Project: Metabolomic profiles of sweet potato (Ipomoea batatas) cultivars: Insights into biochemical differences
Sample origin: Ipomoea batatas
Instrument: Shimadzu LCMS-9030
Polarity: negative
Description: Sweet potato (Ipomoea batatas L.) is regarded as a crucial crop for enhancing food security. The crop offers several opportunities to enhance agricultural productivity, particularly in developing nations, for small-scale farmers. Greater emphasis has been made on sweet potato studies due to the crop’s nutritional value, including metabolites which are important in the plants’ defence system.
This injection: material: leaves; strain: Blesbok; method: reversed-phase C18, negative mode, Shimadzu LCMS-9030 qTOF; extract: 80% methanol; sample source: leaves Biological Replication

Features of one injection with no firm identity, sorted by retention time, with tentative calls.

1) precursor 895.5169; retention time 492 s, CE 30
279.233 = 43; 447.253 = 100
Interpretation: Ion formula probably C44H81O14P2-. Estimated probability 0.60.
Fragment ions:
- 279.233 = C18H31O2-
- 447.253 = C29H35O4-

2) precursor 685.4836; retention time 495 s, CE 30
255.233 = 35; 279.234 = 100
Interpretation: Ion formula C38H70O8P-; adduct and structure open. This scan alone may not settle the call.

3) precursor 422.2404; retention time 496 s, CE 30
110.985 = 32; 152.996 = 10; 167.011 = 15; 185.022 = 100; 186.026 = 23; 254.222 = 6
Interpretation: C20H38O7P-; most likely C20H39O7P as [M-H]-. No structure assigned. The selected precursor is its M+1 isotope peak. Estimated probability 0.86.

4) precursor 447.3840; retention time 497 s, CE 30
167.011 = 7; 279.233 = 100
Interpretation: Candidate ion formulas, none certain: C29H51O3- (53% of fragment height). If right, neutral C29H52O3, [M-H]-. The spectrum may be mixed.

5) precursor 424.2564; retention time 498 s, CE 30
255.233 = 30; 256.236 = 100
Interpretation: Ion formula probably C20H40O7P-. The selected precursor is its M+1 isotope peak.

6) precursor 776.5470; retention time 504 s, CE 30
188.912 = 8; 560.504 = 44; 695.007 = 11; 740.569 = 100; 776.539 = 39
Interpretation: Tentatively the lipid HexCer 36:2;O3 (C42H79NO9, [M+Cl]-). This ion alone may not settle the call. Estimated probability 0.57.
Fragment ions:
- 560.504 = C36H66NO3-
- 740.569 = C42H78NO9- (HCl lost)
- 776.539 = precursor

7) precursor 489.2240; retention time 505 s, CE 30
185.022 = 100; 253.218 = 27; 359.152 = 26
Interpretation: Ion formula probably C21H39NaO9P-. This ion alone may not settle the call. Estimated probability 0.57.
Fragment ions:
- 253.218 = C16H29O2-

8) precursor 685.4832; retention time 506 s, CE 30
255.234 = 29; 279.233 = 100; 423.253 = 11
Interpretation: CCCCCC=CCC=CCCCCCCCC(=O)OC(COC(=O)CCCCCCCCCCCCCCC)COP(=O)(O)OC or a close isomer (C38H71O8P, [M-H]-). Estimated probability 0.96.
Chance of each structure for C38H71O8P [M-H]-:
- CCCCCC=CCC=CCCCCCCCC(=O)OC(COC(=O)CCCCCCCCCCCCCCC)COP(=O)(O)OC, p=0.16
- CCCCCCCC=CCCCCCCCC(=O)OCC(COP(=O)(O)OC)OC(=O)CCCCCCCC=CCCCCCCC, p=0.05
- CCCCCCC=CCC=CCCCCCCCC(=O)OC(COC(=O)CCCCCCCCCCCCCC)COP(=O)(O)OC, p=0.04
- CCCCCC=CCC=CCCCCCCCC(=O)OCC(COP(=O)(O)OC)OC(=O)CCCCCCCCCCCCCCC (in silico), p=0.03
- none of these, p=0.72
Fragment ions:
- 279.233 = C18H31O2-

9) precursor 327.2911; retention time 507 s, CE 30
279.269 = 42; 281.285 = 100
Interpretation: Ion formula C20H39O3-; adduct and structure open. Estimated probability 1.00.
Fragment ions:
- 279.269 = C19H35O- (CH4O2 lost)
- 281.285 = C19H37O- (CH2O2 lost)

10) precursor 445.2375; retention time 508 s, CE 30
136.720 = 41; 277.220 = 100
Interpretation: Ion formula C22H38O7P-; adduct and structure open. This scan alone may not settle the call.

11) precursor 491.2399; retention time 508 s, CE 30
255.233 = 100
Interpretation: Ion formula C21H41NaO9P-; adduct and structure open. This ion alone may not settle the call. Estimated probability 0.95.
Fragment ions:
- 255.233 = C16H31O2-

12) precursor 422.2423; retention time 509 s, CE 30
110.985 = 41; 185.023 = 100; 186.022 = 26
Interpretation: Ion formula probably C20H38O7P-. The selected precursor is its M+1 isotope peak. Estimated probability 0.59.

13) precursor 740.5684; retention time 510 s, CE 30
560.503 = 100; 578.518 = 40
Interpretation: C42H78NO9-; most likely C42H79NO9 as [M-H]-. No structure assigned. Estimated probability 0.72.
Fragment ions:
- 560.503 = C36H66NO3- (C6H12O6 lost)

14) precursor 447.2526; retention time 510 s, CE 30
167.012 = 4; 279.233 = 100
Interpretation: [M-H]- of C22H41O7P; a weak lead is CCCCCC=CCC=CCCCCCCCC(=O)OCC(O)COP(=O)(O)OC or something close to it. Likely class: Glycerophospholipids. Estimated probability 0.56.
Chance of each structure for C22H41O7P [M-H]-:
- CCCCCC=CCC=CCCCCCCCC(=O)OCC(O)COP(=O)(O)OC, p=0.56
- CCCCCC=CCC=CCCCCCCCC(=O)OC(CO)COP(=O)(O)OC (in silico), p=0.06
- none of these, p=0.38
Fragment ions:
- 167.012 = C4H8O5P-
- 279.233 = C18H31O2- (C4H9O5P lost)

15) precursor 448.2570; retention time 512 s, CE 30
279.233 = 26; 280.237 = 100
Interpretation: Ion formula probably C22H40O7P-. The selected precursor is its M+1 isotope peak.

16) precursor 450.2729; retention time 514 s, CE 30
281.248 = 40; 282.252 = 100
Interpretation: Ion formula C22H42O7P-; adduct and structure open. The selected precursor is its M+1 isotope peak.

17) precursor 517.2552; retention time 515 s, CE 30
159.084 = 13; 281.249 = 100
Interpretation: C23H43NaO9P-; most likely C22H43O7P as [M-H+HCOONa]-. No structure assigned. This ion alone may not settle the call. Estimated probability 0.93.
Fragment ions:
- 281.249 = C18H33O2-

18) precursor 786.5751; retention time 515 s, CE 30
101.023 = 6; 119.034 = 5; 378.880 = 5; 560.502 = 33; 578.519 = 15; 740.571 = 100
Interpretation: Ion formula C43H80NO11-; adduct and structure open. This ion alone may not settle the call.

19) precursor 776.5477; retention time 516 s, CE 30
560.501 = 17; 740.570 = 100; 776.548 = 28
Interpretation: Tentatively the lipid HexCer 36:2;O3 (C42H79NO9, [M+Cl]-). Estimated probability 0.57.
Fragment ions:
- 740.570 = C42H78NO9- (HCl lost)
- 776.548 = precursor
